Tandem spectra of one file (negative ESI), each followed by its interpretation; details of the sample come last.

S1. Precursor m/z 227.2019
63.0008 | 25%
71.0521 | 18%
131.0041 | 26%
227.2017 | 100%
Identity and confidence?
Ion formula probably C14H27O2-. May be an in-source fragment. tR 8.2 min. CE 77.

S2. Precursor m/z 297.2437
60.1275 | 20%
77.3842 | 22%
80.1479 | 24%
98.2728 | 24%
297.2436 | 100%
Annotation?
Ion formula C18H33O3-; adduct and structure open. This scan alone may not settle the call. tR 8.3 min. CE 77.

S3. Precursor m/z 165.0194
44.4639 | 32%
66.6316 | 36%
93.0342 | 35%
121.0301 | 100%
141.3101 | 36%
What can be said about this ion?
Likely formula C8H6O4 ([M-H]-, ion C8H5O4-). Confidence 0.99. tR 8.4 min. CE 77.
Ranked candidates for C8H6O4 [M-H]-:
- Benzoquinoneacetic acid, O=C1C=CC(=O)C(CC(=O)O)=C1, p=0.06
- 2-(3,4-dioxocyclohexa-1,5-dien-1-yl)acetic acid, O=C(O)CC1=CC(=O)C(=O)C=C1, p=0.04
- other, p=0.90
Peak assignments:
- 93.0342 = C6H5O- (C2O3 lost)
- 121.0301 = C7H5O2- (CO2 lost)

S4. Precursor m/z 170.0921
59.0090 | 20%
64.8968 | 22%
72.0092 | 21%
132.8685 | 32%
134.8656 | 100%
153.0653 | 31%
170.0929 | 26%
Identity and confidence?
Mass differences fit NH3 to 153.0653. tR 8.6 min. CE 77.

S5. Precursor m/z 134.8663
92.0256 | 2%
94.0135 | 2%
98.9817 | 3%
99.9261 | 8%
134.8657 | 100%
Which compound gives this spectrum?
Reads as inorganic or metal-containing ion. Confidence 0.65. The spectrum may be mixed. tR 8.7 min. CE 77.

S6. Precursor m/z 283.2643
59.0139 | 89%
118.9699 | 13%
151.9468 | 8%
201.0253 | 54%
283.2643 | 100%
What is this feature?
Likely formula C18H36O2 ([M-H]-, ion C18H35O2-). Confidence 0.83. The spectrum may be mixed. tR 8.9 min. CE 77.
Ranked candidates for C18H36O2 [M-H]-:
- Palmityl acetate, CCCCCCCCCCCCCCCCOC(C)=O, p=0.34
- other, p=0.66
Peak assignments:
- 59.0139 = C2H3O2-
- 283.2643 = C18H35O2- (precursor)

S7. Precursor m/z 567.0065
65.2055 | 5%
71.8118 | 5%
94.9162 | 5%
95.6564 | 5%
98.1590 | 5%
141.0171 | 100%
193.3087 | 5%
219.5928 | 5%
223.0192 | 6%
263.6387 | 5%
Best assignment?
Probably not a sample metabolite as such: salt cluster ion, C12H21O16PNa5-. This scan alone may not settle the call. Confidence 0.74. tR 8.9 min. CE 77.

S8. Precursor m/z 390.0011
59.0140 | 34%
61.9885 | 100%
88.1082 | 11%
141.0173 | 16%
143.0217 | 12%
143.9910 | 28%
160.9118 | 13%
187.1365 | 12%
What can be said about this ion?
Probably not a sample metabolite as such: salt cluster ion, C8H12NO11Na4-. Confidence 0.96. tR 9.0 min. CE 77.

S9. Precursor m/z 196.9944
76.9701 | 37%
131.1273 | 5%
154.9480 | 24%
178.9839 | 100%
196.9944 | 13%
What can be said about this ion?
Reads as inorganic or metal-containing ion. This scan alone may not settle the call. Confidence 0.78. tR 9.0 min. CE 77.

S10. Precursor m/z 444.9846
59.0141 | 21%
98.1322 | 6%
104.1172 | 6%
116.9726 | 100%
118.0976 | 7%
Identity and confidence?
Reads as inorganic or metal-containing ion. This scan alone may not settle the call. Confidence 0.78. tR 9.0 min. CE 77.

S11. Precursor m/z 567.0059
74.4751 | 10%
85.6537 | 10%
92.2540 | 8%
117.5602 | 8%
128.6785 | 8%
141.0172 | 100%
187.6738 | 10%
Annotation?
Probably not a sample metabolite as such: salt cluster ion, C12H21O16PNa5-. This scan alone may not settle the call. Confidence 0.74. tR 9.1 min. CE 77.

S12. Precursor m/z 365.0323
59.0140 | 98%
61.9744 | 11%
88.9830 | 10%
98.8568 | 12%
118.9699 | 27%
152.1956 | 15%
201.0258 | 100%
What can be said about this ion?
Formula candidates: C10H14N4O7PS-, score 0.20. tR 9.1 min. CE 77.

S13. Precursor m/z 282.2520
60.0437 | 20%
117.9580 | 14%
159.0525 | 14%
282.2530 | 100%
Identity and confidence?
Ion formula C18H33O2-; adduct and structure open. What was isolated is the M+1 isotope of that ion. tR 9.2 min. CE 77.

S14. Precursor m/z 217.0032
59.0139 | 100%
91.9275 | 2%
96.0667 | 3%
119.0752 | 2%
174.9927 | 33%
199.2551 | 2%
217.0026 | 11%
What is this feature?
Mass differences fit C2H2O to 174.9927. Formula candidates: C4H11O6P2-, score 0.63; C5H5N4O4S-, score 0.19. Top candidate: [M-H]- of C4H12O6P2. Assuming C4H11O6P2-: assigned ions: 174.9927 C2H9O5P2-, 59.0139 C2H3O2-. tR 9.3 min. CE 77.

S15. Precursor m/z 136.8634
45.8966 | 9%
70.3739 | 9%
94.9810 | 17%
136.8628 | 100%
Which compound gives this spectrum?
Reads as inorganic or metal-containing ion. This scan alone may not settle the call. Confidence 0.78. The spectrum may be mixed. tR 9.3 min. CE 77.

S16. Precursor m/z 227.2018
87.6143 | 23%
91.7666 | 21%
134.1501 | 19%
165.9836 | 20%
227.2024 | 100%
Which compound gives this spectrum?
Ion formula C14H27O2-; adduct and structure open. May be an in-source fragment. tR 9.5 min. CE 77.

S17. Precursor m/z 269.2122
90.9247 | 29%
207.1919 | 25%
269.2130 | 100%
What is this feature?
Ion formula C16H29O3-; adduct and structure open. This scan alone may not settle the call. tR 9.5 min. CE 77.

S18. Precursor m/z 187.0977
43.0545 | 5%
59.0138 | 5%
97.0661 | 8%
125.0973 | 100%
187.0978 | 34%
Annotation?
Tentatively Azelaic acid, O=C(O)CCCCCCCC(=O)O or a related isomer (C9H16O4, [M-H]-). Confidence 0.54. tR 9.7 min. CE 77.
Ranked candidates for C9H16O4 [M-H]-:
- Azelaic acid, O=C(O)CCCCCCCC(=O)O, p=0.36
- 3-ethylheptanedioic acid, CCC(CCCC(=O)O)CC(=O)O, p=0.06
- 3,4-dimethylheptanedioic acid, CC(CCC(=O)O)C(C)CC(=O)O, p=0.05
- other, p=0.53
Peak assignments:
- 43.0545 = C3H7-
- 59.0138 = C2H3O2-
- 97.0661 = C6H9O- (C3H6O3 lost)
- 125.0973 = C8H13O- (CH2O3 lost)
- 187.0978 = C9H15O4- (precursor)

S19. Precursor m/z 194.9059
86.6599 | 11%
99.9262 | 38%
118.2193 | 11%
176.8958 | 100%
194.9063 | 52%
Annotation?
Reads as inorganic or metal-containing ion. Confidence 0.80. tR 9.7 min. CE 77.

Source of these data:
Species: Escherichia coli
MS platform: Thermo Orbitrap Exploris 240
Sample metadata: time: 2 h; dose: 4x MIC; strain: clinical isolate; material: bacterial cell pellet
Dataset: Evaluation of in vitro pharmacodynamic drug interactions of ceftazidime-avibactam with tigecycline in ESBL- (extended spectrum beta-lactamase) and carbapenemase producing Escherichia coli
